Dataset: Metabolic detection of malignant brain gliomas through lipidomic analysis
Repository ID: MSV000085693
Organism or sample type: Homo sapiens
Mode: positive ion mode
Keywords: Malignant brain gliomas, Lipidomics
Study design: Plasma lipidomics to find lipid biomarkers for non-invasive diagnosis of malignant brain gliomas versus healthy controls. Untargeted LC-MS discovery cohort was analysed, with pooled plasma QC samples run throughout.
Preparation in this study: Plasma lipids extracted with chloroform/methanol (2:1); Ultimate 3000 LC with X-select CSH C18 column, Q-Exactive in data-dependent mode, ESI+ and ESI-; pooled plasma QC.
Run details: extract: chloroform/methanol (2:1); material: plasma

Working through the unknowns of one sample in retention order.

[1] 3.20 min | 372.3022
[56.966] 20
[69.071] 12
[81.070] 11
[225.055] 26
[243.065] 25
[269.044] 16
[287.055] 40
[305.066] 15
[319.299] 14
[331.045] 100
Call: Low-mass fragments fit 81.070 C6H9+, 69.071 C5H9+. No formula scored well. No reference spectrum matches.

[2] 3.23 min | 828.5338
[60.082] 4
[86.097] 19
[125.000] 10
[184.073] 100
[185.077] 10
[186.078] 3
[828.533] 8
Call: Ion formula probably C44H79NO11P+. Likely class: Glycerophospholipids. (p = 0.87).
Peaks: 86.097 C5H12N+ | 125.000 C2H6O4P+ | 828.533 C44H79NO11P+ (precursor)

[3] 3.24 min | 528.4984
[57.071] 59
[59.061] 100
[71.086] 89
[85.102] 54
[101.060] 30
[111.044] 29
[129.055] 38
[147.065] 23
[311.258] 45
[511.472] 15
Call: Ion C32H66NO4+, likely [M+NH4]+ of C32H62O4; structure open. Likely class: Fatty Acyls. (p = 0.90).
Chance of each structure for C32H62O4 [M+NH4]+: bis(11-methyldodecyl) hexanedioate, CC(C)CCCCCCCCCCOC(=O)CCCCC(=O)OCCCCCCCCCCC(C)C (16%) | ditridecyl hexanedioate, CCCCCCCCCCCCCOC(=O)CCCCC(=O)OCCCCCCCCCCCCC (12%) | other (72%)
Peaks: 57.071 C4H9+ | 71.086 C5H11+ | 85.102 C6H13+ | 101.060 C5H9O2+ | 111.044 C6H7O2+ | 129.055 C6H9O3+ | 147.065 C6H11O4+ | 511.472 C32H63O4+ (loss of NH3)

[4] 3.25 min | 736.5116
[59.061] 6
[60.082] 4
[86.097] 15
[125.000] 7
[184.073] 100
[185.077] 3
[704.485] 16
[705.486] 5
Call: A weak lead: PC 30:1;O2, C38H74NO10P, [M+H]+. (p = 0.80).
Peaks: 86.097 C5H12N+ | 125.000 C2H6O4P+ | 704.485 C37H71NO9P+ (loss of CH4O)

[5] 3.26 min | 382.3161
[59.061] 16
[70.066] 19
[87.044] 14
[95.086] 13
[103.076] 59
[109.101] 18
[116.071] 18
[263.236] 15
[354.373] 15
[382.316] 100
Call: Low-mass fragments fit 116.071 C5H10NO2+, 109.101 C8H13+, 103.076 C5H11O2+, 95.086 C7H11+, 87.044 C4H7O2+, 70.066 C4H8N+, 59.061 C2H7N2+. No formula scored well. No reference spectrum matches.

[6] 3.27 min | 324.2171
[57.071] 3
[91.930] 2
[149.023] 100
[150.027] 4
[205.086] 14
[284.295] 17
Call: Tentatively 2-O-(3-methylbutyl) 1-O-pentyl benzene-1,2-dicarboxylate, CCCCCOC(=O)c1ccccc1C(=O)OCCC(C)C or a related isomer (C18H26O4, [M+NH4]+). (p = 0.50).
Peaks: 149.023 C8H5O3+ (loss of C10H25NO)

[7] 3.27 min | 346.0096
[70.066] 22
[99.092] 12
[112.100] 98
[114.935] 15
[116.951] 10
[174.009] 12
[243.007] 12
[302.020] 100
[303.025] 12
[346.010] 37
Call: Likely iron adduct ion: FeC10H14N2O8+. (p = 0.72)

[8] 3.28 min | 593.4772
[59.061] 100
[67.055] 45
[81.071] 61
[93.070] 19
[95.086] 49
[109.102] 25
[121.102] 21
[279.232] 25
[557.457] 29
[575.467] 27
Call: Ion formula probably C36H65O6+. Another ion of the same compound would help confirm this. (p = 0.84).
Peaks: 67.055 C5H7+ | 81.071 C6H9+ | 93.070 C7H9+ | 95.086 C7H11+ | 109.102 C8H13+ | 121.102 C9H13+ | 279.232 C18H31O2+ | 557.457 C36H61O4+ (loss of 2 H2O) | 575.467 C36H63O5+ (loss of H2O)
